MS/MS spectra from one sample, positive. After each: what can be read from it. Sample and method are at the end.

{"title": "S1", "selected_ion_mz": 332.3292, "z": "1+", "mzs": [181.1572, 187.1466, 223.1674, 233.1518, 240.2666, 251.1621, 255.1937, 269.1725, 283.1881, 332.3284], "intensities": [3, 1, 1, 1, 24, 3, 1, 13, 2, 100], "label": ["", "", "", "", "C16H34N+ loss of C7H8", "", "", "", "", "C23H42N+ precursor"]}
ID: Likely Benzyl-dimethyl-tetradecylammonium, CCCCCCCCCCCCCC[N+](C)(C)Cc1ccccc1 or a close isomer (C23H42N, [M]+). Likely class: Benzene and substituted derivatives. (p = 0.83). RT 554 s.
Candidates for C23H42N [M]+, with the chance of each: Benzyl-dimethyl-tetradecylammonium, CCCCCCCCCCCCCC[N+](C)(C)Cc1ccccc1: 83%; none of these: 17%

{"title": "S2", "selected_ion_mz": 321.1651, "z": "1+", "mzs": [219.1362, 219.1726, 229.1204, 261.1465, 261.1824, 289.1412, 289.1775, 303.1562, 303.1926, 321.1650], "intensities": [9, 9, 8, 9, 15, 8, 15, 8, 14, 100], "label": ["C14H19O2+ loss of C2H7NaO3", "C15H23O+ loss of CH3NaO4", "C15H17O2+ loss of CH9NaO3", "C16H21O3+ loss of H5NaO2", "", "", "", "", "", "C16H26NaO5+ precursor"]}
ID: Ion formula C16H26NaO5+; adduct and structure open. This ion alone may not settle the call. (p = 0.93). RT 513 s.

{"title": "S3", "selected_ion_mz": 315.2147, "z": "1+", "mzs": [121.1003, 135.1158, 201.1621, 219.1725, 237.1829, 247.1673, 251.1983, 255.1363, 297.1831, 315.2137], "intensities": [60, 55, 100, 83, 75, 47, 90, 51, 62, 58], "label": ["C9H13+ loss of C8H18O5", "C10H15+ loss of C7H16O5", "C15H21+ loss of C2H10O5", "C15H23O+ loss of C2H8O4", "C15H25O2+ loss of C2H6O3", "C16H23O2+ loss of CH8O3", "C16H27O2+ loss of CH2O2 + H2O", "", "", "C17H31O5+ precursor"]}
ID: Ion C17H31O5+, likely [M+H]+ of C17H30O5; structure open. (p = 0.72). RT 504 s.

{"title": "S4", "selected_ion_mz": 245.1732, "z": "1+", "mzs": [121.1003, 135.1158, 149.1313, 159.1156, 167.1417, 177.1260, 195.1364, 199.1676, 231.1573, 245.1729], "intensities": [10, 9, 100, 22, 55, 15, 9, 8, 5, 48], "label": ["C9H13+ loss of C4H12O4", "C10H15+ loss of C3H10O4", "C11H17+ loss of C2H8O4", "C12H15+ loss of CH10O4", "C11H19O+ loss of C2H6O3", "C12H17O+ loss of CH8O3", "C12H19O2+ loss of CH6O2", "C12H23O2+ loss of CH2O2", "C12H23O4+ loss of CH2", "C13H25O4+ precursor"]}
ID: Tentatively 12-methoxy-12-oxododecanoic acid, COC(=O)CCCCCCCCCCC(=O)O or a related isomer (C13H24O4, [M+H]+). (p = 0.51). RT 510 s.
Candidates for C13H24O4 [M+H]+, with the chance of each: 12-methoxy-12-oxododecanoic acid, COC(=O)CCCCCCCCCCC(=O)O: 29%; Brassylic acid, O=C(O)CCCCCCCCCCCC(=O)O: 7%; none of these: 64%

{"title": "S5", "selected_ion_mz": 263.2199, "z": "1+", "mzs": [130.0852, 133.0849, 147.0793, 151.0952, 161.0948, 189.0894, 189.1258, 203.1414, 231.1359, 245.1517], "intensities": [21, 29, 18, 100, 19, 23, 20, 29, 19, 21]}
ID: Best ion formula, uncertain: C14H31O4+. RT 512 s.

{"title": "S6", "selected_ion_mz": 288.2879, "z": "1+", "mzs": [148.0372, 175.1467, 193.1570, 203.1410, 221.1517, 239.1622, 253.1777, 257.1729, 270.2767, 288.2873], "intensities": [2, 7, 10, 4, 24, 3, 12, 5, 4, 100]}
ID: Ion C17H38NO2+, likely [M+NH4]+ of C17H34O2; structure open. RT 531 s.

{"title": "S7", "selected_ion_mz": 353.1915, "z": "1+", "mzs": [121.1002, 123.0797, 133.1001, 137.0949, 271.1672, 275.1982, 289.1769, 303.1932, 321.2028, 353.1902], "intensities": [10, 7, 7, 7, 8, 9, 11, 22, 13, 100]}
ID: Best ion formula, uncertain: C17H30NaO6+. This ion alone may not settle the call. RT 553 s.

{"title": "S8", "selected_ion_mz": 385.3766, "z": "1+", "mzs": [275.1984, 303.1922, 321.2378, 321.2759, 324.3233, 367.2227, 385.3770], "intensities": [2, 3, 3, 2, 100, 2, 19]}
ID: Tentative formulas, best first: C23H49N2O2+ (56% of fragment height). Top candidate: [M+H]+ of C23H48N2O2. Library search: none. RT 568 s.

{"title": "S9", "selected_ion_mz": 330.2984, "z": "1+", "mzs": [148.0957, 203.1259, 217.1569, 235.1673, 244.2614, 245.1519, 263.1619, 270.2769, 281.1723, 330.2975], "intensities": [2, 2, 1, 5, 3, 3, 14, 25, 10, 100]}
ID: Ion C19H40NO3+, likely [M+H]+ of C19H39NO3; structure open. RT 500 s.

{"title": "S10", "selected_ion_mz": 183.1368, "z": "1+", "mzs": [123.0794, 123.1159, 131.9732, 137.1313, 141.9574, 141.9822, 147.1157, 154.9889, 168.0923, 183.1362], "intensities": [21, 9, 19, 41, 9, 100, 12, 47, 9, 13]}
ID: Ion formula C11H19O2+; adduct and structure open. Much of the strong signal is not assigned to this ion. RT 499 s.

{"title": "S11", "selected_ion_mz": 329.2301, "z": "1+", "mzs": [121.1003, 135.1157, 201.1621, 209.0944, 219.1725, 247.1672, 251.1984, 265.0727, 269.1515, 311.1976], "intensities": [49, 71, 100, 58, 75, 52, 97, 53, 49, 56], "label": ["C9H13+", "C10H15+ loss of C8H18O5", "C15H21+ loss of C3H12O5", "", "C15H23O+ loss of C3H10O4", "C16H23O2+ loss of C2H10O3", "C16H27O2+ loss of C2H6O3", "", "", ""]}
ID: Ion C18H33O5+, likely [M+H]+ of C18H32O5; structure open. (p = 0.84). RT 569 s.

{"title": "S12", "selected_ion_mz": 329.2303, "z": "1+", "mzs": [153.0898, 215.1776, 233.1882, 251.1990, 261.1827, 265.2141, 269.1511, 279.1932, 283.1668, 311.1620], "intensities": [39, 33, 35, 30, 49, 29, 31, 100, 31, 27], "label": ["C9H13O2+ loss of C9H20O3", "C16H23+ loss of C2H10O5", "C16H25O+ loss of C2H8O4", "C16H27O2+ loss of C2H6O3", "C17H25O2+ loss of CH8O3", "C17H29O2+ loss of CH2O2 + H2O", "", "C17H27O3+ loss of CH6O2", "", ""]}
ID: Ion C18H33O5+, likely [M+H]+ of C18H32O5; structure open. (p = 0.85). RT 526 s.

{"title": "S13", "selected_ion_mz": 255.1574, "z": "1+", "mzs": [125.0587, 135.1158, 153.1262, 159.1155, 177.1260, 195.1364, 205.1207, 214.2512, 223.1311, 241.1415], "intensities": [19, 26, 100, 17, 41, 18, 47, 100, 43, 59], "label": ["C7H9O2+ loss of C7H14O2", "C10H15+ loss of C4H8O4", "C10H17O+ loss of C4H6O3", "C12H15+ loss of C2H8O4", "C12H17O+ loss of C2H6O3", "C12H19O2+ loss of C2H4O2", "C13H17O2+ loss of CH6O2", "", "C13H19O3+ loss of CH4O", "C13H21O4+ loss of CH2"]}
ID: Ion C14H23O4+, likely [M+H]+ of C14H22O4; structure open. (p = 0.85). RT 502 s.

{"title": "S14", "selected_ion_mz": 299.2198, "z": "1+", "mzs": [133.1002, 147.1156, 151.1105, 203.1777, 213.1620, 221.1882, 231.1725, 249.1828, 267.1932, 285.2037], "intensities": [6, 6, 6, 16, 8, 18, 13, 100, 32, 6], "label": ["C10H13+ loss of C7H18O4", "C11H15+ loss of C6H16O4", "C10H15O+ loss of C7H16O3", "C15H23+ loss of C2H8O4", "C16H21+ loss of CH10O4", "C15H25O+ loss of C2H6O3", "C16H23O+ loss of CH8O3", "C16H25O2+ loss of CH6O2", "C16H27O3+ loss of CH4O", "C16H29O4+ loss of CH2"]}
ID: A weak lead: FA 16:2;O2 methyl ester, C17H30O4, [M+H]+. (p = 0.53). RT 570 s.

{"title": "S15", "selected_ion_mz": 674.5028, "z": "1+", "mzs": [158.1163, 175.1315, 233.1728, 270.2769, 291.2144, 349.2560, 367.2656, 407.2967, 657.4743, 674.4997], "intensities": [7, 100, 59, 5, 22, 12, 7, 5, 30, 48], "label": ["C8H16NO2+", "C9H19O3+", "C12H25O4+", "C17H36NO+", "C15H31O5+", "C18H37O6+", "C18H39O7+", "", "C33H69O12+ loss of NH3", "C33H72NO12+ precursor"]}
ID: Tentatively PPG (11), CC(O)COC(C)COC(C)COC(C)COC(C)COC(C)COC(C)COC(C)COC(C)COC(C)COC(C)CO or a related isomer (C33H68O12, [M+NH4]+). (p = 0.60). RT 505 s.
Candidates for C33H68O12 [M+NH4]+, with the chance of each: PPG (11), CC(O)COC(C)COC(C)COC(C)COC(C)COC(C)COC(C)COC(C)COC(C)COC(C)COC(C)CO: 28%; none of these: 72%

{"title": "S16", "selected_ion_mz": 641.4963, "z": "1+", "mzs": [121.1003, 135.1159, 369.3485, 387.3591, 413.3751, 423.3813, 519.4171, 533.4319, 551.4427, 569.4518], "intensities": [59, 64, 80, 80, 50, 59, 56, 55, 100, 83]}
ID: By mass alone: 135.1159 C10H15+, 121.1003 C9H13+. Tentative formulas, best first: C38H65N4O4+ (100% of fragment height). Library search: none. RT 535 s.

{"title": "S17", "selected_ion_mz": 302.2672, "z": "1+", "mzs": [123.1160, 135.1157, 189.1622, 207.1727, 235.1674, 253.1777, 256.2615, 284.2566, 285.2033, 302.2664], "intensities": [4, 7, 34, 12, 5, 17, 24, 4, 3, 100], "label": ["C9H15+ loss of C8H21NO3", "C10H15+ loss of C7H21NO3", "C14H21+ loss of C3H15NO3", "C14H23O+ loss of C3H13NO2", "", "", "C16H34NO+ loss of CH2O2", "C17H34NO2+ loss of H2O", "", "C17H36NO3+ precursor"]}
ID: Likely CCCCCCCCCCCCCNC(C(=O)O)C(C)O or a close isomer (C17H35NO3, [M+H]+). Likely class: Carboxylic acids and derivatives. (p = 0.81). RT 504 s.
Candidates for C17H35NO3 [M+H]+, with the chance of each: CCCCCCCCCCCCCNC(C(=O)O)C(C)O: 36%; none of these: 64%

{"title": "S18", "selected_ion_mz": 273.2042, "z": "1+", "mzs": [121.1003, 135.1158, 177.1623, 187.1465, 195.1727, 205.1570, 223.1674, 227.1987, 259.1883, 273.2038], "intensities": [33, 23, 100, 36, 60, 11, 15, 13, 10, 77], "label": ["C9H13+ loss of C6H16O4", "C10H15+ loss of C5H14O4", "C13H21+ loss of C2H8O4", "C14H19+ loss of CH10O4", "C13H23O+ loss of C2H6O3", "C14H21O+ loss of CH8O3", "C14H23O2+ loss of CH6O2", "C14H27O2+ loss of CH2O2", "C14H27O4+ loss of CH2", "C15H29O4+ precursor"]}
ID: Tentatively 14-methoxy-14-oxotetradecanoic acid, COC(=O)CCCCCCCCCCCCC(=O)O or a related isomer (C15H28O4, [M+H]+). Likely class: Fatty Acyls. (p = 0.52). RT 559 s.
Candidates for C15H28O4 [M+H]+, with the chance of each: 14-methoxy-14-oxotetradecanoic acid, COC(=O)CCCCCCCCCCCCC(=O)O: 14%; Pentadecanedioic acid, O=C(O)CCCCCCCCCCCCCC(=O)O: 5%; none of these: 81%

{"title": "S19", "selected_ion_mz": 401.2150, "z": "1+", "mzs": [129.0536, 147.0640, 183.1002, 201.1105, 255.1571, 273.1676, 355.2242, 383.1808, 383.2194, 401.2152], "intensities": [12, 9, 10, 87, 8, 12, 4, 5, 5, 100], "label": ["C6H9O3+", "C6H11O4+", "C10H15O3+", "C10H17O4+", "C14H23O4+ loss of C6H10O4", "C14H25O5+ loss of C6H8O3", "", "", "", "C20H33O8+ precursor"]}
ID: Best ion formula, uncertain: C20H33O8+. (p = 0.84). RT 518 s.

{"title": "S20", "selected_ion_mz": 418.2414, "z": "1+", "mzs": [126.1264, 129.0535, 183.0999, 201.1105, 273.1679, 369.1684, 377.1932, 383.1810, 400.2165, 401.2143], "intensities": [7, 7, 7, 37, 6, 6, 11, 6, 7, 100], "label": ["", "C6H9O3+", "C10H15O3+", "C10H17O4+", "C14H25O5+ loss of C6H11NO3", "", "", "", "", "C20H33O8+ loss of NH3"]}
ID: [M+NH4]+ of C20H32O8; best candidate, uncertain: (AA-BD)2 cylic, O=C1CCCCC(=O)OCCCCOC(=O)CCCCC(=O)OCCCCO1. This scan alone may not settle the call. (p = 0.56). RT 520 s.
Candidates for C20H32O8 [M+NH4]+, with the chance of each: (AA-BD)2 cylic, O=C1CCCCC(=O)OCCCCOC(=O)CCCCC(=O)OCCCCO1: 56%; none of these: 44%

{"title": "S21", "selected_ion_mz": 293.1707, "z": "1+", "mzs": [133.1001, 159.1156, 209.1156, 219.1360, 237.1100, 247.2037, 261.1462, 275.1617, 275.1982, 293.1702], "intensities": [9, 8, 11, 9, 16, 12, 12, 8, 24, 100], "label": ["C10H13+ loss of C5H13NaO4", "C12H15+ loss of C3H11NaO4", "C12H17O3+ loss of C3H9NaO", "C14H19O2+ loss of CH7NaO2", "", "", "", "", "", "C15H26NaO4+ precursor"]}
ID: Ion C15H26NaO4+, likely [M+Na]+ of C15H26O4; structure open. This ion alone may not settle the call. (p = 0.77). RT 552 s.

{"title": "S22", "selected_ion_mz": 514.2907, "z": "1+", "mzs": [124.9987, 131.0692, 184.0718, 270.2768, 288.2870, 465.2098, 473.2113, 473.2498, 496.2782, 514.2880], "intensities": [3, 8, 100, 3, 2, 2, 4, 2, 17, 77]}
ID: Tentative formulas, best first: C26H45NO7P+ (68% of fragment height). Top candidate: [M+H]+ of C26H44NO7P. Assuming C26H45NO7P+: fragment formulas: 496.2782 C26H43NO6P+, 184.0718 C5H15NO4P+, 131.0692 C6H11O3+. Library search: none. RT 508 s.

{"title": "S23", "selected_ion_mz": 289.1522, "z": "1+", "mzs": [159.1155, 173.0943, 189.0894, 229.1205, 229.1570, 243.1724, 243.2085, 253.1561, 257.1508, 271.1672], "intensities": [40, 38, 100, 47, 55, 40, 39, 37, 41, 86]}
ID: By mass alone: 173.0943 C12H13O+, 159.1155 C12H15+. Formula: undetermined. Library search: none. RT 563 s.

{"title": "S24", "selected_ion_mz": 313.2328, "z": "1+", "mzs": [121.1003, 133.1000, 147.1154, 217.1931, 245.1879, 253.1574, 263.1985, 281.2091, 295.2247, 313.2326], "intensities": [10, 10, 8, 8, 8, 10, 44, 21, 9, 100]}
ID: Formula: undetermined. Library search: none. RT 571 s.

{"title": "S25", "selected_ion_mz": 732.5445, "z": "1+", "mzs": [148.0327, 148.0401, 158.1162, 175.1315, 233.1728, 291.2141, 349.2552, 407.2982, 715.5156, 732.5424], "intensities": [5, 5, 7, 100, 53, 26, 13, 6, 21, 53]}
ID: Neutral losses: NH3 to 715.5156. By mass alone: 158.1162 C8H16NO2+. Formula: undetermined. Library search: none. RT 528 s.

{"title": "S26", "selected_ion_mz": 368.2446, "z": "1+", "mzs": [270.2768, 288.2874, 318.2122, 319.1519, 319.1879, 327.1102, 327.1556, 333.2043, 351.2136, 368.2434], "intensities": [9, 100, 5, 4, 4, 4, 9, 4, 3, 75], "label": ["C17H36NO+ loss of H2O4S", "C17H38NO2+ loss of SO3", "", "", "", "", "", "", "", "C17H38NO5S+ precursor"]}
ID: Best ion formula, uncertain: C17H38NO5S+. This ion alone may not settle the call. (p = 0.58). RT 524 s.

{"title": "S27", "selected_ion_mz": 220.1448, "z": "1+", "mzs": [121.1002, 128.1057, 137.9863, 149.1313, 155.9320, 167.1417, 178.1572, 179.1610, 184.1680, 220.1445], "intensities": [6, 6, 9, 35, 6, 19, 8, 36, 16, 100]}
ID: Neutral losses: HCl to 184.1680. By mass alone: 167.1417 C11H19O+, 149.1313 C11H17+, 128.1057 C7H14NO+, 121.1002 C9H13+. Formula: undetermined. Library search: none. RT 497 s.

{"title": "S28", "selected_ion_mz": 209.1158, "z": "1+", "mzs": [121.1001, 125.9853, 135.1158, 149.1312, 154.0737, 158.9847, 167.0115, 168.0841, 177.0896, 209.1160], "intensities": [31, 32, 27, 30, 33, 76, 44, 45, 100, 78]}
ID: Best ion formula, uncertain: C12H17O3+. RT 551 s.

{"title": "S29", "selected_ion_mz": 267.1703, "z": "1+", "mzs": [133.1002, 140.0096, 155.0454, 189.1621, 196.0715, 207.1727, 211.1076, 235.1673, 249.1833, 267.1721], "intensities": [9, 22, 100, 10, 7, 14, 29, 26, 7, 12], "label": ["C10H13+ loss of C2H15O4P", "", "C4H12O4P+ loss of C8H16", "", "", "", "C8H20O4P+ loss of C4H8", "", "", "C12H28O4P+ precursor"]}
ID: Best ion formula, uncertain: C12H28O4P+. This spectrum alone may not be enough to confirm it. (p = 0.73). RT 563 s.
Candidates for C12H27O4P [M+H]+, with the chance of each: Tributyl phosphate, CCCCOP(=O)(OCCCC)OCCCC: 29%; none of these: 71%

{"title": "S30", "selected_ion_mz": 542.3217, "z": "1+", "mzs": [184.0718, 195.0997, 213.1217, 229.1203, 270.2768, 457.2561, 501.2056, 501.2424, 524.3098, 542.3203], "intensities": [100, 2, 3, 3, 13, 2, 3, 4, 14, 88], "label": ["C5H15NO4P+", "", "", "", "C17H36NO+", "", "", "", "C28H47NO6P+ loss of H2O", "C28H49NO7P+ precursor"]}
ID: A weak lead: LPC 20:5, C28H48NO7P, [M+H]+. (p = 0.54). RT 537 s.

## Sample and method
Listed for the study as a whole: Synechococcus, environmental samples
MS platform: Orbitrap Fusion
Preparation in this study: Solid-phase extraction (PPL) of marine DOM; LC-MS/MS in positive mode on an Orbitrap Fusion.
Sample: material: marine DOM (PPL extract); method: positive mode MS2, Orbitrap Fusion
Data set: DOM Interlab-LCMS 2021 - lab20
Tags: DOM, Inter-Lab study
MassIVE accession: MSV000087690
